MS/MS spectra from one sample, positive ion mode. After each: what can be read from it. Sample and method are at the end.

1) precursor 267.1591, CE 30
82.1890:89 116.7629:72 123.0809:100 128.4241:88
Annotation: Composition C15H23O4+; not identified further. This scan alone may not settle the call. Eluted at 0.2 min.

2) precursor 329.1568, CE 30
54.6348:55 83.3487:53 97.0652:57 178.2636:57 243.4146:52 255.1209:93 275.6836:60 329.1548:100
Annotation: Tentative composition C14H26NaO7+. This scan alone may not settle the call. Some main peaks are unassigned, so the spectrum may be mixed. The spectrum may be mixed. Eluted at 0.2 min.

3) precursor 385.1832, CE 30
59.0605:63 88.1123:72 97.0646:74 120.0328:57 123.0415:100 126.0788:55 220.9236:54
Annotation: Composition C17H30NaO8+; not identified further. Another ion of the same compound would help confirm this. Some main peaks are unassigned, so the spectrum may be mixed. Eluted at 0.2 min.

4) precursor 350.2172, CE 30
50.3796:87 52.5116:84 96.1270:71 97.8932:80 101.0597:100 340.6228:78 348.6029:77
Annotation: Composition C16H32NO7+; not identified further. This scan alone may not settle the call. Some main peaks are unassigned, so the spectrum may be mixed. Eluted at 0.1 min.

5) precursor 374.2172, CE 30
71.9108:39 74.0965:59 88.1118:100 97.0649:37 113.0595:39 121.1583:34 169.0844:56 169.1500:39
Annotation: Tentative composition C18H32NO7+. This scan alone may not settle the call. The spectrum may be mixed. Eluted at 0.2 min.
Peak formulas, by exact mass: 97.0649 C6H9O+ | 113.0595 C6H9O2+

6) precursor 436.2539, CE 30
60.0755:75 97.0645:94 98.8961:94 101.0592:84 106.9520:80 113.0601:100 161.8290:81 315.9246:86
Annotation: Composition C20H38NO9+; not identified further. This scan alone may not settle the call. Some main peaks are unassigned, so the spectrum may be mixed. Eluted at 0.1 min.

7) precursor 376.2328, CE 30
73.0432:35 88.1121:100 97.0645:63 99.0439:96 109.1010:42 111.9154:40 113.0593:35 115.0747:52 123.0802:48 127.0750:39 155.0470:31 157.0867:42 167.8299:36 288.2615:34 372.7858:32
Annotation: Tentative composition C18H34NO7+. This scan alone may not settle the call. Eluted at 0.1 min.
Peak formulas, by exact mass: 88.1121 C5H14N+ | 97.0645 C6H9O+ | 99.0439 C5H7O2+ | 109.1010 C8H13+ | 113.0593 C6H9O2+ | 115.0747 C6H11O2+ | 123.0802 C8H11O+ | 127.0750 C7H11O2+

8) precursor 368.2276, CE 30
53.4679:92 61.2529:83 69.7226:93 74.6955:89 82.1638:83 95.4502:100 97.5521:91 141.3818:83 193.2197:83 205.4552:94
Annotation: Tentative composition C16H34NO8+. Another ion of the same compound would help confirm this. Some main peaks are unassigned, so the spectrum may be mixed. Eluted at 0.2 min.

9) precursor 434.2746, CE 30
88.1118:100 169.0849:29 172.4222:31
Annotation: Tentative composition C21H40NO8+. This scan alone may not settle the call. The spectrum may be mixed. Eluted at 0.2 min.
Peak formulas, by exact mass: 88.1118 C5H14N+ | 169.0849 C9H13O3+

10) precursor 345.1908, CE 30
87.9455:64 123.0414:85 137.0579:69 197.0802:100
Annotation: Composition C17H29O7+; not identified further. This scan alone may not settle the call. Some main peaks are unassigned, so the spectrum may be mixed. The spectrum may be mixed. Eluted at 0.1 min.

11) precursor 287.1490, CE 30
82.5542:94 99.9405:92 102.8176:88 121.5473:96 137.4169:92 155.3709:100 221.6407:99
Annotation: Tentative composition C14H23O6+. Another ion of the same compound would help confirm this. Some main peaks are unassigned, so the spectrum may be mixed. Eluted at 0.1 min.

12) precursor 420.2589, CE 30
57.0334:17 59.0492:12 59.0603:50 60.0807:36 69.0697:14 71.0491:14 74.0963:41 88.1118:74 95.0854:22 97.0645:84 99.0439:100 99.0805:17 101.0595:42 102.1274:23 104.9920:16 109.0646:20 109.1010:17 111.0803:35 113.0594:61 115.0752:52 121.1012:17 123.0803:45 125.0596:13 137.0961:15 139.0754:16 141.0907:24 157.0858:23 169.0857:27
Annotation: Tentative composition C20H38NO8+. Eluted at 0.2 min.
Peak formulas, by exact mass: 57.0334 C3H5O+ | 59.0492 C3H7O+ | 69.0697 C5H9+ | 71.0491 C4H7O+ | 95.0854 C7H11+ | 97.0645 C6H9O+ | 99.0439 C5H7O2+ | 99.0805 C6H11O+ | 101.0595 C5H9O2+ | 109.0646 C7H9O+ | 109.1010 C8H13+ | 111.0803 C7H11O+ | 113.0594 C6H9O2+ | 115.0752 C6H11O2+ | 121.1012 C9H13+ | 123.0803 C8H11O+ | 125.0596 C7H9O2+ | 137.0961 C9H13O+ | 139.0754 C8H11O2+ | 141.0907 C8H13O2+ | 157.0858 C8H13O3+ | 169.0857 C9H13O3+

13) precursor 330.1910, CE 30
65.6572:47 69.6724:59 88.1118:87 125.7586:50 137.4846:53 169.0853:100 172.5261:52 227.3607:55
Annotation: Tentative composition C16H28NO6+. Some main peaks are unassigned, so the spectrum may be mixed. The spectrum may be mixed. Eluted at 0.2 min.

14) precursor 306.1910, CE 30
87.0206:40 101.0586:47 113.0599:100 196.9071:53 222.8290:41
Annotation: Composition C14H28NO6+; not identified further. This scan alone may not settle the call. Eluted at 0.1 min.
Peak formulas, by exact mass: 101.0586 C5H9O2+ | 113.0599 C6H9O2+ loss of C8H19NO4

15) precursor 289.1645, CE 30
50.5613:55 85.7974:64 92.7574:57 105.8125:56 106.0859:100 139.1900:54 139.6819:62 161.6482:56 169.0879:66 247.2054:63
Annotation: Tentative composition C14H25O6+. Another ion of the same compound would help confirm this. Some main peaks are unassigned, so the spectrum may be mixed. The spectrum may be mixed. Eluted at 0.2 min.

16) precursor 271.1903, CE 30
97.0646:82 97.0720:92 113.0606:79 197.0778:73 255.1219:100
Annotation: Composition C15H27O4+; not identified further. This scan alone may not settle the call. Some main peaks are unassigned, so the spectrum may be mixed. The spectrum may be mixed. Eluted at 0.2 min.

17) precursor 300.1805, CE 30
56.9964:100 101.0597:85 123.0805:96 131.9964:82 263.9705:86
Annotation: Tentative composition C15H26NO5+. Eluted at 0.2 min.
Peak formulas, by exact mass: 56.9964 C2HO2+ | 101.0597 C5H9O2+ loss of C10H17NO3 | 123.0805 C8H11O+ loss of C7H15NO4

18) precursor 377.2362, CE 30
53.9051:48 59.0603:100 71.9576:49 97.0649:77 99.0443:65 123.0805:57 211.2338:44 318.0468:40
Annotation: Tentative composition C18H34NO7+. What was isolated is the M+1 isotope of that ion. The spectrum may be mixed. Eluted at 0.2 min.

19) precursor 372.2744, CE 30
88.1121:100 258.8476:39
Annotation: Composition C20H38NO5+; not identified further. This scan alone may not settle the call. The spectrum may be mixed. Eluted at 0.1 min.
Structure candidates for C20H34O5 [M+NH4]+, most likely first: PGD1, CCCCCC(O)C=CC1C(=O)CC(O)C1CCCCCCC(=O)O: 0.23 | alprostadil, CCCCCC(O)C=CC1C(O)CC(=O)C1CCCCCCC(=O)O: 0.03 | something else: 0.74
Peak formulas, by exact mass: 88.1121 C5H14N+

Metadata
Organism: Caenorhabditis elegans
Instrument: Thermo Orbitrap ID-X Tribrid
Study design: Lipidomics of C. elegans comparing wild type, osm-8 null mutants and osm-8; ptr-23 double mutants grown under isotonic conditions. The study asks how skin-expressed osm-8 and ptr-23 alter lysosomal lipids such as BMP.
Sample metadata: time: day 1 adult; medium: NGM plates with OP50, 51 mM NaCl; material: whole worms (day 1 adults); genotype: osm-8(dr170) ptr-23(dr180) double mutant; method: positive mode lipidomics, C18
Project: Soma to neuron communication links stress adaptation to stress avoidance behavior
